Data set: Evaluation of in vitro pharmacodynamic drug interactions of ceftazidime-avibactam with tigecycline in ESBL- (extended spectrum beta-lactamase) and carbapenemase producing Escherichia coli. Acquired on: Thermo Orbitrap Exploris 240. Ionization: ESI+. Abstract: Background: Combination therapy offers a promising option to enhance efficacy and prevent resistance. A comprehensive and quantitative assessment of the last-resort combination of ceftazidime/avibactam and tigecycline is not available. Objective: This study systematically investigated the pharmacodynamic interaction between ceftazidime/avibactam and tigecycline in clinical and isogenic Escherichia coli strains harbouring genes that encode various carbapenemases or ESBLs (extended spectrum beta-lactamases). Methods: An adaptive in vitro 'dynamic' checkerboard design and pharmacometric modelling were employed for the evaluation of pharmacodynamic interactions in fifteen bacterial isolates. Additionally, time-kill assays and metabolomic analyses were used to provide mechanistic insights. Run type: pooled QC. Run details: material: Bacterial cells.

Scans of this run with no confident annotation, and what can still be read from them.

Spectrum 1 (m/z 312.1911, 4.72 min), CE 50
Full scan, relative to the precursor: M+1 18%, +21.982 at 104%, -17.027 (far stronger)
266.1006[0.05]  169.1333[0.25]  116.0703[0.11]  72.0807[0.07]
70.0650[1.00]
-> Tentatively Pro-Val-Pro, CC(C)C(NC(=O)C1CCCN1)C(=O)N1CCCC1C(=O)O or a related isomer (C15H25N3O4, [M+H]+). Likely class: Carboxylic acids and derivatives. (p = 0.64).
Candidates for C15H25N3O4 [M+H]+, with the chance of each: Pro-Val-Pro, CC(C)C(NC(=O)C1CCCN1)C(=O)N1CCCC1C(=O)O (64%); Val-pro-pro, CC(C)C(N)C(=O)N1CCCC1C(=O)N1CCCC1C(=O)O (6%); not listed (30%)
Peaks: m/z 70.0650 C4H8N+; m/z 72.0807 C4H10N+; m/z 116.0703 C5H10NO2+; m/z 169.1333 C9H17N2O+

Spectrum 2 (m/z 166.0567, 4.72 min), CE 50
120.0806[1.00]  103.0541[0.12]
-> Small ions: 120.0806 C8H10N+, 103.0541 C8H7+. Possible markers: 120.0806 (phenylalanine immonium). The spectrum may be mixed.

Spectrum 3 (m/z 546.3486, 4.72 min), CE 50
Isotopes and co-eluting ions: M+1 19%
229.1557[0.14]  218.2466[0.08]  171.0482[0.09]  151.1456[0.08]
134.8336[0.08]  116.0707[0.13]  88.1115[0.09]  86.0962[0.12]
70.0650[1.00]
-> Small ions: 116.0707 C5H10NO2+, 88.1115 C5H14N+, 86.0962 C5H12N+, 70.0650 C4H8N+. Possible markers: 70.0650 (proline immonium).

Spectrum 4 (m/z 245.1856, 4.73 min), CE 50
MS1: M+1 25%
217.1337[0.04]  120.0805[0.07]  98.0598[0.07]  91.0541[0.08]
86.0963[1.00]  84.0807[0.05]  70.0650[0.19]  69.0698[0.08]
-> Tentatively H-Leu-Ile-OH, CCC(C)C(NC(=O)C(N)CC(C)C)C(=O)O or a related isomer (C12H24N2O3, [M+H]+). Likely class: Carboxylic acids and derivatives. (p = 0.56).
Peaks: m/z 69.0698 C5H9+; m/z 70.0650 C4H8N+; m/z 84.0807 C5H10N+; m/z 86.0963 C5H12N+; m/z 91.0541 C7H7+; m/z 98.0598 C5H8NO+; m/z 120.0805 C8H10N+

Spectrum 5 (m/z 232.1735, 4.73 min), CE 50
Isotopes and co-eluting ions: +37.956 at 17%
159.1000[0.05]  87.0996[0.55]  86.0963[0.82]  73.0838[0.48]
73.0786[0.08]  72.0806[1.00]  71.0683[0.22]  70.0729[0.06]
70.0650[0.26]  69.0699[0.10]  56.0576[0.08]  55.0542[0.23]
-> Tentatively ValylIsoleucine, CCC(C)C(NC(=O)C(N)C(C)C)C(=O)O or a related isomer (C11H22N2O3, [M+H]+). Likely class: Carboxylic acids and derivatives. The selected precursor is its M+1 isotope peak. (p = 0.51)

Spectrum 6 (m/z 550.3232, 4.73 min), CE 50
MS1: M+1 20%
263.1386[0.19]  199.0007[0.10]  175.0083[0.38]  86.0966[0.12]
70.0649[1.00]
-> Small ions: 86.0966 C5H12N+, 70.0649 C4H8N+. Possible markers: 70.0649 (proline immonium).

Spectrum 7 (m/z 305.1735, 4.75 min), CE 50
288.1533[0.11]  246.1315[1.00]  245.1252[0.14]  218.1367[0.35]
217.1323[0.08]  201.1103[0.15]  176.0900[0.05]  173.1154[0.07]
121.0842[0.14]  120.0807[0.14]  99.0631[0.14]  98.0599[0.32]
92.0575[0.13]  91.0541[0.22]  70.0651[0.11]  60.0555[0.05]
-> Small ions: 120.0807 C8H10N+, 98.0599 C5H8NO+, 91.0541 C7H7+, 70.0651 C4H8N+. Possible markers: 91.0541 (benzyl or tropylium). The spectrum may be mixed.

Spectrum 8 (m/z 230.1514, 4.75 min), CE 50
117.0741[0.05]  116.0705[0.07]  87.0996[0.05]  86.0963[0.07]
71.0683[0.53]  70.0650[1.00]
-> Small ions: 116.0705 C5H10NO2+, 86.0963 C5H12N+, 70.0650 C4H8N+. Possible markers: 70.0650 (proline immonium). The spectrum may be mixed.

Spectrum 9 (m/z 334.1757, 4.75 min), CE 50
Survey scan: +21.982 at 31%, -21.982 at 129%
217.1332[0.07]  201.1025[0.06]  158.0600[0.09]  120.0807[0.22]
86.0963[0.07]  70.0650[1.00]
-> Tentatively Pro-Phe-Ala, CC(NC(=O)C(Cc1ccccc1)NC(=O)C1CCCN1)C(=O)O or a related isomer (C17H23N3O4, [M+H]+). (p = 0.67).
Candidates for C17H23N3O4 [M+H]+, with the chance of each: Pro-Phe-Ala, CC(NC(=O)C(Cc1ccccc1)NC(=O)C1CCCN1)C(=O)O (67%); not listed (33%)
Peaks: m/z 70.0650 C4H8N+; m/z 86.0963 C5H12N+; m/z 120.0807 C8H10N+; m/z 158.0600 C10H8NO+; m/z 201.1025 C12H13N2O+; m/z 217.1332 C13H17N2O+

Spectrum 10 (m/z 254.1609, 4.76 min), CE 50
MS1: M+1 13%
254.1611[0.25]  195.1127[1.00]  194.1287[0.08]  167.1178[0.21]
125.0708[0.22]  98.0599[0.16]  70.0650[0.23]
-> Tentatively Verpacamide A, NC(N)=NCCCC1NC(=O)C2CCCN2C1=O or a related isomer (C11H19N5O2, [M+H]+). Likely class: Carboxylic acids and derivatives. (p = 0.59).
Candidates for C11H19N5O2 [M+H]+, with the chance of each: Verpacamide A, NC(N)=NCCCC1NC(=O)C2CCCN2C1=O (59%); not listed (41%)
Peaks: m/z 70.0650 C4H8N+; m/z 98.0599 C5H8NO+; m/z 125.0708 C6H9N2O+; m/z 167.1178 C9H15N2O+ loss of C2H5N3O; m/z 194.1287 C10H16N3O+ loss of CH4N2O; m/z 195.1127 C10H15N2O2+ loss of CH5N3; m/z 254.1611 C11H20N5O2+ precursor

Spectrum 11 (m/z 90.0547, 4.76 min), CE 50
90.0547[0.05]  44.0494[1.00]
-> [M+H]+ of C3H7NO2; best candidate, uncertain: Alanine, CC(N)C(=O)O. Likely class: Carboxylic acids and derivatives. (p = 0.51).
Candidates for C3H7NO2 [M+H]+, with the chance of each: Alanine, CC(N)C(=O)O (51%); Sarcosine, CNCC(=O)O (13%); not listed (36%)
Peaks: m/z 44.0494 C2H6N+ loss of CH2O2; m/z 90.0547 C3H8NO2+ precursor

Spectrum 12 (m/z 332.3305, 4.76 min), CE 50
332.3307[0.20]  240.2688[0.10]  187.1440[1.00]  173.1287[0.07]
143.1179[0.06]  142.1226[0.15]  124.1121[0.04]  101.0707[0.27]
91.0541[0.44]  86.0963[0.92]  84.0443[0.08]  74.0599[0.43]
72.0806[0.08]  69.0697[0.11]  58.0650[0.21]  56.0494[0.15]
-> Best ion formula, uncertain: C23H42N+. The spectrum may be mixed.

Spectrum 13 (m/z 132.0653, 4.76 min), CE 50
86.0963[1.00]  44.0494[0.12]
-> Composition C5H10NO3+; not identified further. Much of the strong signal is not assigned to this ion. The spectrum may be mixed.

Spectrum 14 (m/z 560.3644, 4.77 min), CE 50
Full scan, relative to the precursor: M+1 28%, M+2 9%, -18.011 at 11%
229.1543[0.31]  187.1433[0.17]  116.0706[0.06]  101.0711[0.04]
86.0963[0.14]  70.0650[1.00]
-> Best ion formula, uncertain: C26H50N5O8+. Another ion of the same compound would help confirm this. (p = 0.60).
Peaks: m/z 70.0650 C4H8N+; m/z 86.0963 C5H12N+; m/z 101.0711 C4H9N2O+; m/z 116.0706 C5H10NO2+; m/z 187.1433 C9H19N2O2+; m/z 229.1543 C11H21N2O3+

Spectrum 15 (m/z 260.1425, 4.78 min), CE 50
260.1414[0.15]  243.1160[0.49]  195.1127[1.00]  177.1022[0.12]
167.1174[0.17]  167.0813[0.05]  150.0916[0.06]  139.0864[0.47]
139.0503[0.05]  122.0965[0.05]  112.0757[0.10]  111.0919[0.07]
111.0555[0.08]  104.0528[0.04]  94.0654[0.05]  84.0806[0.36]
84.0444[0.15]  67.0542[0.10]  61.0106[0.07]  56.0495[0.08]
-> Ion C11H22N3O2S+, likely [M+H]+ of C11H21N3O2S; structure open. (p = 0.87).
Peaks: m/z 56.0495 C3H6N+; m/z 61.0106 C2H5S+; m/z 67.0542 C5H7+; m/z 84.0444 C4H6NO+; m/z 84.0806 C5H10N+; m/z 94.0654 C6H8N+; m/z 104.0528 C4H10NS+; m/z 111.0555 C5H7N2O+; m/z 111.0919 C6H11N2+; m/z 112.0757 C6H10NO+; m/z 122.0965 C8H12N+; m/z 139.0503 C6H7N2O2+; m/z 139.0864 C7H11N2O+; m/z 150.0916 C9H12NO+; m/z 167.0813 C8H11N2O2+ loss of C3H11NS; m/z 167.1174 C9H15N2O+ loss of C2H7NOS; m/z 177.1022 C10H13N2O+ loss of CH9NOS; m/z 195.1127 C10H15N2O2+ loss of CH7NS; m/z 243.1160 C11H19N2O2S+ loss of NH3; m/z 260.1414 C11H22N3O2S+ precursor

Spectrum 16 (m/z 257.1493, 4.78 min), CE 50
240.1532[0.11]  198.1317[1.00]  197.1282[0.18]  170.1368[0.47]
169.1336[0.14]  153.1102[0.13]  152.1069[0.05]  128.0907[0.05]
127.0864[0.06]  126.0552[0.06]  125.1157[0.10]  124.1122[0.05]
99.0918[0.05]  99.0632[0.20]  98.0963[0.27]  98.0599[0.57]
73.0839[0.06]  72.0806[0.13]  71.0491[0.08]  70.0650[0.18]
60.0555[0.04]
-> Composition C12H21N2O4+; not identified further. This scan alone may not settle the call. Much of the strong signal is not assigned to this ion. The spectrum may be mixed.
